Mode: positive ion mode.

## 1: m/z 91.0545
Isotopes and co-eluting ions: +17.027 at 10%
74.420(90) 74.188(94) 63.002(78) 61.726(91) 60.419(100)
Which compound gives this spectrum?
Ion formula C7H7+; adduct and structure open. May be an in-source fragment. Much of the strong signal is not assigned to this ion. Eluted at 2.6 min. Energy setting: 35.

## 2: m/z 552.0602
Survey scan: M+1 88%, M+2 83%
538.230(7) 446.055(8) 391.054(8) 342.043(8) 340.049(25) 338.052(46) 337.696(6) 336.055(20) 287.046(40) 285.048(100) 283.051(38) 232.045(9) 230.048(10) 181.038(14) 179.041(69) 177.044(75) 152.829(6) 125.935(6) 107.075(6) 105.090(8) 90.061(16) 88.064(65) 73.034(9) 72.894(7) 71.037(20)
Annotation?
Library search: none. No formula scored well. Eluted at 2.0 min. Energy setting: 35.

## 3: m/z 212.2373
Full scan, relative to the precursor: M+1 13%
212.238(99)(C14H30N+ (precursor)) 193.918(10) 58.065(100)(C3H8N+ (loss of C11H22))
What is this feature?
Ion formula C14H30N+; adduct and structure open. This scan alone may not settle the call. (p = 0.98). Eluted at 2.6 min. Energy setting: 35.
Candidates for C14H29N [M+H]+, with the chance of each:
  1-dodecylaziridine, CCCCCCCCCCCCN1CC1: 21%
  none of these: 79%

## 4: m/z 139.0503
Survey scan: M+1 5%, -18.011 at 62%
139.051(4)(C6H7N2O2+ (precursor)) 121.040(100)(C6H5N2O+ (loss of H2O)) 93.045(38)(C5H5N2+ (loss of CH2O2)) 69.034(6)(C4H5O+ (loss of C2H2N2O)) 66.034(7)(C4H4N+ (loss of C2H3NO2))
Best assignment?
Likely Urocanic acid, O=C(O)C=Cc1cnc[nH]1 (C6H6N2O2, [M+H]+). (p = 0.78). Eluted at 1.9 min. Energy setting: 35.
Candidates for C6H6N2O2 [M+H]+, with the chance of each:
  Urocanic acid, O=C(O)C=Cc1cnc[nH]1: 78%
  none of these: 22%

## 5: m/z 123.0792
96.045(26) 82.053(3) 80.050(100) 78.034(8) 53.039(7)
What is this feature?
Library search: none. No formula scored well. Low-mass fragments fit 80.050 C5H6N+, 78.034 C5H4N+, 53.039 C4H5+. The spectrum may be mixed. Eluted at 1.8 min. Energy setting: 35.

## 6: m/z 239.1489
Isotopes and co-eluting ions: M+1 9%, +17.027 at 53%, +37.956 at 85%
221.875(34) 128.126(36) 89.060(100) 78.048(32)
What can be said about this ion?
[M+H]+ of C10H22O6; best candidate, uncertain: pentaethylene glycol, OCCOCCOCCOCCOCCO. Much of the strong signal is not assigned to this ion. Eluted at 1.6 min. Energy setting: 35.

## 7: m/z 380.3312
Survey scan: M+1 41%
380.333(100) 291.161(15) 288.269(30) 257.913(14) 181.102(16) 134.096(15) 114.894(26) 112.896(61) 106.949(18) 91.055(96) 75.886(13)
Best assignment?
Tentative composition C27H42N+. Eluted at 2.3 min. Energy setting: 35.

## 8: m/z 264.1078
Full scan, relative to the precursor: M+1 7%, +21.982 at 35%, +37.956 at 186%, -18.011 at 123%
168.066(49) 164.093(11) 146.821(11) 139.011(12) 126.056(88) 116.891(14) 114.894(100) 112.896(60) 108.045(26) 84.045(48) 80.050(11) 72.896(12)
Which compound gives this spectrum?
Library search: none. No formula scored well. Neutral losses: C6H12O6 to 84.045. Low-mass fragments fit 164.093 C7H10N5+, 126.056 C6H8NO2+, 84.045 C4H6NO+, 80.050 C5H6N+. Often a marker: 84.045 (glutamate or glutamine fragment); isomers are possible. Eluted at 2.2 min. Energy setting: 35.

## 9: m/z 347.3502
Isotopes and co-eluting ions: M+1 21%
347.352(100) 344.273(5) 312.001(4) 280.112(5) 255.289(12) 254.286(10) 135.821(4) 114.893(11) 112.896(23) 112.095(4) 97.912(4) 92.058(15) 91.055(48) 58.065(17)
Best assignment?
Tentatively benzyl-dimethyl-pentadecylazanium, CCCCCCCCCCCCCCC[N+](C)(C)Cc1ccccc1 or a related isomer (C24H44N, [M]+). The selected precursor is its M+1 isotope peak. (p = 0.70). Eluted at 2.4 min. Energy setting: 35.

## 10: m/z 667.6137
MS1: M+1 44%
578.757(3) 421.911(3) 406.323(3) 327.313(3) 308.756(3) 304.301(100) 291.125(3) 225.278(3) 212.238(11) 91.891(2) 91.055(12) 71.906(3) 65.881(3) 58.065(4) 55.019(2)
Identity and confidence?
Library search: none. Tentative formulas, best first: C44H79N2O2+ (score 0.70, explains 51%). Assuming C44H79N2O2+: fragments: 304.301 C21H38N+, 212.238 C14H30N+, 91.055 C7H7+. Eluted at 2.6 min. Energy setting: 35.

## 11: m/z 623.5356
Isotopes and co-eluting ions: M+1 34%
623.540(100)(C37H71N2O5+ (precursor)) 605.526(7)(C37H69N2O4+ (loss of H2O)) 564.569(7) 408.305(7) 369.313(18)(C21H41N2O3+) 367.297(11)(C21H39N2O3+) 352.286(9)(C21H38NO3+) 351.302(21)(C21H39N2O2+) 349.286(20)(C21H37N2O2+) 153.077(6)(C5H13O5+) 116.071(20)(C5H10NO2+) 115.087(99)(C5H11N2O+) 111.142(6) 105.999(6) 70.065(62)(C4H8N+)
Which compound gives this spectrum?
Ion C37H71N2O5+, likely [M+H]+ of C37H70N2O5; structure open. (p = 0.90). Eluted at 1.4 min. Energy setting: 35.
Candidates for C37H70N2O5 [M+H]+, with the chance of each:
  CCCCCCC=CC(CCCCCCC(=O)NC(CCCN)C(=O)O)OC(=O)CCCCCCCCCCCCCCC: 30%
  none of these: 70%

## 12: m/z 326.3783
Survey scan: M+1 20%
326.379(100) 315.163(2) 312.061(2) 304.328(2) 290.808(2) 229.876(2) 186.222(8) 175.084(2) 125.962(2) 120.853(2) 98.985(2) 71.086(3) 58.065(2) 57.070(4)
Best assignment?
Ion formula C22H48N+; adduct and structure open. Eluted at 2.2 min. Energy setting: 35.

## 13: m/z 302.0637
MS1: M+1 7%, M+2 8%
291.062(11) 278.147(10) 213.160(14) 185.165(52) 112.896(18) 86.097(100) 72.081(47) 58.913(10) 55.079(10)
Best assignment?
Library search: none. No formula scored well. Low-mass fragments fit 86.097 C5H12N+, 72.081 C4H10N+. Often a marker: 86.097 (leucine or isoleucine immonium); isomers are possible. Eluted at 2.2 min. Energy setting: 35.

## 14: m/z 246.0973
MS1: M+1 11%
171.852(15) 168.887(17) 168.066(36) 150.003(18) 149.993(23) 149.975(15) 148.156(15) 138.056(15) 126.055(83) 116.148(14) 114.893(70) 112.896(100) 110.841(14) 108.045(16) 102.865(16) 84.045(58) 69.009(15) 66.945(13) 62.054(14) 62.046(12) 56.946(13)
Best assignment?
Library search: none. No formula scored well. Neutral losses: C6H10O5 to 84.045. Low-mass fragments fit 168.066 C8H10NO3+, 138.056 C7H8NO2+, 126.055 C6H8NO2+, 108.045 C6H6NO+, 84.045 C4H6NO+, 69.009 C2HN2O+. Often a marker: 84.045 (glutamate or glutamine fragment); isomers are possible. Eluted at 2.2 min. Energy setting: 35.

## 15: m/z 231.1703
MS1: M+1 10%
231.170(3)(C11H23N2O3+ (precursor)) 227.210(3) 107.097(3) 86.097(48)(C5H12N+ (loss of C6H11NO3)) 78.091(3) 72.081(100)(C4H10N+ (loss of C7H13NO3)) 69.070(4)(C5H9+ (loss of C6H14N2O3)) 55.054(7)(C4H7+ (loss of C7H16N2O3))
Which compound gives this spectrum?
Ion C11H23N2O3+, likely [M+H]+ of C11H22N2O3; structure open. (p = 0.95). Eluted at 2.2 min. Energy setting: 35.
Candidates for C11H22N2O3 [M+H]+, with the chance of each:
  Valylleucine, CC(C)CC(NC(=O)C(N)C(C)C)C(=O)O: 13%
  ValylIsoleucine, CCC(C)C(NC(=O)C(N)C(C)C)C(=O)O: 9%
  none of these: 78%

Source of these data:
Organism or sample type: Vibrio cholerae
Acquired on: Thermo Fusion Orbitrap
Material: bacterial cells
Strain: N16961 background
Genotype: wild type
Method: hilic pos
Run details: sample source: Bacterial origin
Data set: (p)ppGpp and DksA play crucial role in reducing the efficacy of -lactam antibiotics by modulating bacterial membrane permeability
